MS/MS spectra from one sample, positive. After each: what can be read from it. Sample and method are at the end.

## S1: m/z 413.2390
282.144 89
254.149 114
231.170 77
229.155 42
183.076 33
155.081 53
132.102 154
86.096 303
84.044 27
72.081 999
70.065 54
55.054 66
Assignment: C19H33N4O6+; most likely C19H32N4O6 as [M+H]+. No structure assigned. Eluted at 4.3 min.
Peak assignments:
  55.054 C4H7+
  70.065 C4H8N+
  72.081 C4H10N+
  86.096 C5H12N+
  132.102 C6H14NO2+
  155.081 C7H11N2O2+
  229.155 C11H21N2O3+
  231.170 C11H23N2O3+
  254.149 C12H20N3O3+
  282.144 C13H20N3O4+

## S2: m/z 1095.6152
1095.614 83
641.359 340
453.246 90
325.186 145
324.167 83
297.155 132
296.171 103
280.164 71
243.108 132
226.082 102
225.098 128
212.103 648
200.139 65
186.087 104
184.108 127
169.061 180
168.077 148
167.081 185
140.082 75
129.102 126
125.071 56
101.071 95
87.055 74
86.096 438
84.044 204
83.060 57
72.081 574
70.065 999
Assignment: Ion formula probably C48H83N14O15+. Class: Polypeptides. Eluted at 4.4 min.
Peak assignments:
  70.065 C4H8N+
  72.081 C4H10N+
  83.060 C4H7N2+
  84.044 C4H6NO+
  86.096 C5H12N+
  87.055 C3H7N2O+
  101.071 C4H9N2O+
  125.071 C6H9N2O+
  129.102 C6H13N2O+
  140.082 C6H10N3O+
  167.081 C8H11N2O2+
  168.077 C7H10N3O2+
  169.061 C7H9N2O3+
  184.108 C8H14N3O2+
  186.087 C7H12N3O3+
  200.139 C9H18N3O2+
  212.103 C9H14N3O3+
  226.082 C9H12N3O4+
  280.164 C14H22N3O3+
  1095.614 C48H83N14O15+ precursor

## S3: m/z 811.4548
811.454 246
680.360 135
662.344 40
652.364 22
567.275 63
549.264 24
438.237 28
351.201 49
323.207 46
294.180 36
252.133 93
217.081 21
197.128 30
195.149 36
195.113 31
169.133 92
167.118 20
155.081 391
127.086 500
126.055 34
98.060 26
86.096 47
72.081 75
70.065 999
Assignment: Ion formula probably C37H63N8O12+. Eluted at 4.4 min.
Peak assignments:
  70.065 C4H8N+
  72.081 C4H10N+
  86.096 C5H12N+
  127.086 C6H11N2O+
  155.081 C7H11N2O2+
  169.133 C9H17N2O+
  252.133 C12H18N3O3+
  811.454 C37H63N8O12+ precursor

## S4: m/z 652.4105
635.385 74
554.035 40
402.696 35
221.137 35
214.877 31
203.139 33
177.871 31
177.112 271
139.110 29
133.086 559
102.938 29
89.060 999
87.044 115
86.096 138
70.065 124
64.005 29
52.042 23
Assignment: Ion formula probably C28H62NO15+. Eluted at 4.4 min.
Peak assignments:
  87.044 C4H7O2+
  89.060 C4H9O2+
  133.086 C6H13O3+
  177.112 C8H17O4+
  635.385 C28H59O15+ (loss of NH3)

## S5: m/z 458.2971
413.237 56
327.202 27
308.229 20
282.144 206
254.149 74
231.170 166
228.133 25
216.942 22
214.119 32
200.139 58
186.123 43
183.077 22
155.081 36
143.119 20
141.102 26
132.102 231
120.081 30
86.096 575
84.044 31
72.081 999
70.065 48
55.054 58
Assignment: C21H40N5O6+; most likely C21H39N5O6 as [M+H]+. No structure assigned. Eluted at 4.3 min.
Peak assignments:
  55.054 C4H7+
  70.065 C4H8N+
  72.081 C4H10N+
  86.096 C5H12N+
  132.102 C6H14NO2+
  186.123 C8H16N3O2+
  200.139 C9H18N3O2+
  231.170 C11H23N2O3+
  254.149 C12H20N3O3+
  282.144 C13H20N3O4+
  413.237 C19H33N4O6+ (loss of C2H7N)

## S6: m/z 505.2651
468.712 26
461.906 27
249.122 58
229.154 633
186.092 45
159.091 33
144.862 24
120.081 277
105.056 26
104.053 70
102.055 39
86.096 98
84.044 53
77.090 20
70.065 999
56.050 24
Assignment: Ion formula probably C25H37N4O7+. Eluted at 4.4 min.
Peak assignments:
  70.065 C4H8N+
  84.044 C4H6NO+
  86.096 C5H12N+
  120.081 C8H10N+
  186.092 C12H12NO+
  229.154 C11H21N2O3+
  249.122 C13H17N2O3+

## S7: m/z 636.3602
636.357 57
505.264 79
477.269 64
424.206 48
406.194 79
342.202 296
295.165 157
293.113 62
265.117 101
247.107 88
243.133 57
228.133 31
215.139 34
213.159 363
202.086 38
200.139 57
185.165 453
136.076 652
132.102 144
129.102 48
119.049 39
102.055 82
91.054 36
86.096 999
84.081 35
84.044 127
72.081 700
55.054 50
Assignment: C31H50N5O9+; most likely C31H49N5O9 as [M+H]+. No structure assigned. Eluted at 4.4 min.
Peak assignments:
  55.054 C4H7+
  72.081 C4H10N+
  84.044 C4H6NO+
  86.096 C5H12N+
  102.055 C4H8NO2+
  129.102 C6H13N2O+
  132.102 C6H14NO2+
  136.076 C8H10NO+
  185.165 C10H21N2O+
  200.139 C9H18N3O2+
  213.159 C11H21N2O2+
  243.133 C11H19N2O4+
  247.107 C13H15N2O3+
  265.117 C13H17N2O4+
  293.113 C14H17N2O5+
  295.165 C15H23N2O4+
  342.202 C16H28N3O5+
  406.194 C15H28N5O8+
  424.206 C20H30N3O7+
  477.269 C24H37N4O6+
  505.264 C25H37N4O7+
  636.357 C31H50N5O9+ precursor

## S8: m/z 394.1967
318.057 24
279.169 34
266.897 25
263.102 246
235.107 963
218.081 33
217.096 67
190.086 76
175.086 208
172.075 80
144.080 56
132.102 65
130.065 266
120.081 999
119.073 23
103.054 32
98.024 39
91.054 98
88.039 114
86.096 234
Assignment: C19H28N3O6+; most likely C19H27N3O6 as [M+H]+. No structure assigned. Eluted at 4.2 min.
Peak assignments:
  86.096 C5H12N+
  88.039 C3H6NO2+
  91.054 C7H7+
  120.081 C8H10N+
  130.065 C9H8N+
  132.102 C6H14NO2+
  144.080 C10H10N+
  172.075 C11H10NO+
  175.086 C10H11N2O+
  190.086 C11H12NO2+
  217.096 C12H13N2O2+
  235.107 C12H15N2O3+
  263.102 C13H15N2O4+
Ranked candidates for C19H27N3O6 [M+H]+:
  Asp-Phe-Leu, CC(C)CC(NC(=O)C(Cc1ccccc1)NC(=O)C(N)CC(=O)O)C(=O)O, p=30%
  Asp-Phe-Ile, CCC(C)C(NC(=O)C(Cc1ccccc1)NC(=O)C(N)CC(=O)O)C(=O)O, p=18%
  not listed, p=52%

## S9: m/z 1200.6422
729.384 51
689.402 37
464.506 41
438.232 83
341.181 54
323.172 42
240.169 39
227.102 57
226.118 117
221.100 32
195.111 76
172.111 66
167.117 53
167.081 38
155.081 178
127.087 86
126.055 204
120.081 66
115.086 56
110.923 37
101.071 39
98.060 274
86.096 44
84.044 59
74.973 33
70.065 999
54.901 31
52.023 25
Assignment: Ion formula probably C59H86N13O14+. Eluted at 4.4 min.
Peak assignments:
  70.065 C4H8N+
  84.044 C4H6NO+
  86.096 C5H12N+
  98.060 C5H8NO+
  115.086 C5H11N2O+
  120.081 C8H10N+
  126.055 C6H8NO2+
  127.087 C6H11N2O+
  155.081 C7H11N2O2+
  172.111 C12H14N+
  226.118 C10H16N3O3+

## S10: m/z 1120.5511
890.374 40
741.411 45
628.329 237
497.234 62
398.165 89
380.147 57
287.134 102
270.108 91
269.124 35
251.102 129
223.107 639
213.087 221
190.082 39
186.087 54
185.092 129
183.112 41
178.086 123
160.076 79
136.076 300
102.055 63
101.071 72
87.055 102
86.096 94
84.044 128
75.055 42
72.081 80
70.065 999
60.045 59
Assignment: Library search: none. No formula scored well. Low-mass fragments fit 102.055 C4H8NO2+, 101.071 C4H9N2O+, 87.055 C3H7N2O+, 86.096 C5H12N+, 84.044 C4H6NO+, 72.081 C4H10N+, 70.065 C4H8N+, 60.045 C2H6NO+. Often a marker: 70.065 (proline immonium); isomers are possible. Eluted at 4.4 min.

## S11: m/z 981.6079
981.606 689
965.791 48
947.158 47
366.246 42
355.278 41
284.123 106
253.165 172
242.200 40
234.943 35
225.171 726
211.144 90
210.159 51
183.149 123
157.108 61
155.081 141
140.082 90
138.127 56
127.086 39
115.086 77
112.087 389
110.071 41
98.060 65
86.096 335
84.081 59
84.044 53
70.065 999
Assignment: C45H81N12O12+; most likely C45H80N12O12 as [M+H]+. No structure assigned. Eluted at 4.4 min.
Peak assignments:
  70.065 C4H8N+
  84.044 C4H6NO+
  84.081 C5H10N+
  86.096 C5H12N+
  98.060 C5H8NO+
  110.071 C5H8N3+
  112.087 C5H10N3+
  115.086 C5H11N2O+
  138.127 C9H16N+
  140.082 C6H10N3O+
  155.081 C7H11N2O2+
  157.108 C6H13N4O+
  183.149 C10H19N2O+
  210.159 C11H20N3O+
  211.144 C11H19N2O2+
  225.171 C11H21N4O+
  355.278 C12H35N8O4+
  981.606 C45H81N12O12+ precursor
Ranked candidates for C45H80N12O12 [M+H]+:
  CC(C)CC(NC(=O)C(N)CCCN=C(N)N)C(=O)NC(CC(C)C)C(=O)NC(CC(C)C)C(=O)N1CCCC1C(=O)NCC(=O)NC(CCC(=O)O)C(=O)NC(CC(C)C)C(=O)NC(C)C(=O)O, p=15%
  not listed, p=85%

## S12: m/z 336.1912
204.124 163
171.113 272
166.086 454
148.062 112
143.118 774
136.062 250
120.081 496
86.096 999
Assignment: Tentatively Gly-Leu-Phe, CC(C)CC(NC(=O)CN)C(=O)NC(Cc1ccccc1)C(=O)O or a related isomer (C17H25N3O4, [M+H]+). Eluted at 4.3 min.
Peak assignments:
  86.096 C5H12N+
  120.081 C8H10N+
  143.118 C7H15N2O+
  166.086 C9H12NO2+
  171.113 C8H15N2O2+
  204.124 C9H18NO4+
Ranked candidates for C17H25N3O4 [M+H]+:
  Gly-Ile-Phe, CCC(C)C(NC(=O)CN)C(=O)NC(Cc1ccccc1)C(=O)O, p=22%
  Gly-Leu-Phe, CC(C)CC(NC(=O)CN)C(=O)NC(Cc1ccccc1)C(=O)O, p=19%
  not listed, p=59%

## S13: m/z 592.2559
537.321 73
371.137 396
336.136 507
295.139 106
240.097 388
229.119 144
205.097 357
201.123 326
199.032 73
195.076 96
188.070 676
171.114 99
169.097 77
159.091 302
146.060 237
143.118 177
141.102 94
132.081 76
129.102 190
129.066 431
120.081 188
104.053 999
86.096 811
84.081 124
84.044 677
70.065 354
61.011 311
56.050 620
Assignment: Ion formula probably C26H38N7O7S+. Another ion of the same compound would help confirm this. Eluted at 4.4 min.
Peak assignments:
  56.050 C3H6N+
  61.011 C2H5S+
  70.065 C4H8N+
  84.044 C4H6NO+
  84.081 C5H10N+
  86.096 C5H12N+
  104.053 C4H10NS+
  120.081 C8H10N+
  129.066 C5H9N2O2+
  129.102 C6H13N2O+
  132.081 C9H10N+
  141.102 C7H13N2O+
  143.118 C7H15N2O+
  146.060 C9H8NO+
  159.091 C10H11N2+
  169.097 C8H13N2O2+
  171.114 C8H15N2O2+
  195.076 C9H11N2O3+
  199.032 C11H7N2S+
  201.123 C9H17N2O3+
  205.097 C11H13N2O2+
  295.139 C13H19N4O4+

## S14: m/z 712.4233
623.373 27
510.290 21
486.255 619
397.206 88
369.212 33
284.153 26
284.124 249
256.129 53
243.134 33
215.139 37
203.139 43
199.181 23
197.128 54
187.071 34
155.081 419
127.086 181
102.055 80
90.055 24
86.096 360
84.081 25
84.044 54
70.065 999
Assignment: C33H58N7O10+; most likely C33H57N7O10 as [M+H]+. No structure assigned. Eluted at 4.3 min.
Peak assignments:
  70.065 C4H8N+
  84.044 C4H6NO+
  86.096 C5H12N+
  102.055 C4H8NO2+
  127.086 C6H11N2O+
  155.081 C7H11N2O2+
  197.128 C10H17N2O2+
  203.139 C9H19N2O3+
  486.255 C21H36N5O8+

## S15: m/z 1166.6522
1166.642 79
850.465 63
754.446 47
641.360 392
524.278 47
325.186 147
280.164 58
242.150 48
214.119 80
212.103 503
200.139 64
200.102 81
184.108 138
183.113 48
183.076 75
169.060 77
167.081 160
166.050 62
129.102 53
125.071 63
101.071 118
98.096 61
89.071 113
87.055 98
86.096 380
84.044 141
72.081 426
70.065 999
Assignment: C56H88N13O14+; most likely C28H42N6O7 as [2M+NH4]+. No structure assigned. Another ion of the same compound would help confirm this. Eluted at 4.4 min.
Peak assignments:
  70.065 C4H8N+
  72.081 C4H10N+
  84.044 C4H6NO+
  86.096 C5H12N+
  87.055 C3H7N2O+
  89.071 C3H9N2O+
  98.096 C6H12N+
  101.071 C4H9N2O+
  125.071 C6H9N2O+
  129.102 C6H13N2O+
  166.050 C8H8NO3+
  167.081 C8H11N2O2+
  169.060 C7H9N2O3+
  183.076 C8H11N2O3+
  183.113 C9H15N2O2+
  184.108 C8H14N3O2+
  200.102 C8H14N3O3+
  200.139 C9H18N3O2+
  212.103 C9H14N3O3+
  214.119 C9H16N3O3+
  242.150 C11H20N3O3+
  1166.642 C56H88N13O14+ precursor

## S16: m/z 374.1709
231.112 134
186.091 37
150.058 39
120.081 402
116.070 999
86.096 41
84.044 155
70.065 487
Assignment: Tentatively O=C1CCC(C(=O)NC(Cc2ccccc2)C(=O)N2CCCC2C(=O)O)N1 or a related isomer (C19H23N3O5, [M+H]+). Eluted at 4.3 min.
Peak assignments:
  70.065 C4H8N+
  84.044 C4H6NO+
  86.096 C5H12N+
  116.070 C5H10NO2+
  120.081 C8H10N+
  231.112 C13H15N2O2+
Ranked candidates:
  O=C1CCC(C(=O)NC(Cc2ccccc2)C(=O)N2CCCC2C(=O)O)N1 as [M+H]+, p=62%
  Glu-Phe-Pro, NC(CCC(=O)O)C(=O)NC(Cc1ccccc1)C(=O)N1CCCC1C(=O)O as [M+H-H2O]+, p=8%
  not listed, p=30%

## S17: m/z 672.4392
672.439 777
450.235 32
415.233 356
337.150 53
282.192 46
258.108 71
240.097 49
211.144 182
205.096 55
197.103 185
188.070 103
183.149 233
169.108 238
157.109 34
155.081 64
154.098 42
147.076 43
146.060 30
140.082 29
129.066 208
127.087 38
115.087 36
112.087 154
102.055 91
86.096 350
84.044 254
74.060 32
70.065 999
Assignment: Ion formula probably C30H58N9O8+. Eluted at 4.3 min.
Peak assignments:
  70.065 C4H8N+
  84.044 C4H6NO+
  86.096 C5H12N+
  102.055 C4H8NO2+
  112.087 C5H10N3+
  129.066 C5H9N2O2+
  147.076 C5H11N2O3+
  154.098 C7H12N3O+
  155.081 C7H11N2O2+
  169.108 C7H13N4O+
  183.149 C10H19N2O+
  188.070 C11H10NO2+
  197.103 C8H13N4O2+
  205.096 C11H13N2O2+
  211.144 C11H19N2O2+
  240.097 C10H14N3O4+
  258.108 C10H16N3O5+
  415.233 C21H35O8+
  672.439 C30H58N9O8+ precursor

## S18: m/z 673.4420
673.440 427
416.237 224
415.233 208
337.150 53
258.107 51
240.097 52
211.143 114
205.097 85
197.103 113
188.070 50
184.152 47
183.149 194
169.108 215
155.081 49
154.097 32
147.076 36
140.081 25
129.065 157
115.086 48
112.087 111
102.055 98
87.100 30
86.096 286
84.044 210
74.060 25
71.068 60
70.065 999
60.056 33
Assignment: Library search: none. No formula scored well. Low-mass fragments fit 129.065 C5H9N2O2+, 102.055 C4H8NO2+, 86.096 C5H12N+, 84.044 C4H6NO+, 70.065 C4H8N+. Often a marker: 86.096 (leucine or isoleucine immonium), 84.044 (glutamate or glutamine fragment), 70.065 (proline immonium); isomers are possible. Eluted at 4.3 min.

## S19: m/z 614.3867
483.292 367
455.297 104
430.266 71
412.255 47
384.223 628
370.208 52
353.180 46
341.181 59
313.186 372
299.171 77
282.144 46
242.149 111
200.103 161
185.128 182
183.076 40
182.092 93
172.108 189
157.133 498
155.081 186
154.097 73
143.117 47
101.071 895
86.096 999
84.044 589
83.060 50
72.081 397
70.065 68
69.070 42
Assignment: Tentatively CCC(C)C(NC(=O)C(NC(=O)C(C)NC(=O)C(C)N)C(C)C)C(=O)NC(CCC(N)=O)C(=O)NC(CC(C)C)C(=O)O or a related isomer (C28H51N7O8, [M+H]+). Class: Carboxylic acids and derivatives. Eluted at 4.2 min.
Peak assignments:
  69.070 C5H9+
  70.065 C4H8N+
  72.081 C4H10N+
  83.060 C4H7N2+
  84.044 C4H6NO+
  86.096 C5H12N+
  101.071 C4H9N2O+
  143.117 C7H15N2O+
  154.097 C7H12N3O+
  155.081 C7H11N2O2+
  157.133 C8H17N2O+
  172.108 C7H14N3O2+
  182.092 C8H12N3O2+
  185.128 C9H17N2O2+
  200.103 C8H14N3O3+
  242.149 C11H20N3O3+
  341.181 C15H25N4O5+
  370.208 C16H28N5O5+
  384.223 C17H30N5O5+
  412.255 C19H34N5O5+
  430.266 C19H36N5O6+

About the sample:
Source: Homo sapiens
MS platform: Q Exactive
Treatment: before Trikafta
Clinical group: cystic fibrosis
Data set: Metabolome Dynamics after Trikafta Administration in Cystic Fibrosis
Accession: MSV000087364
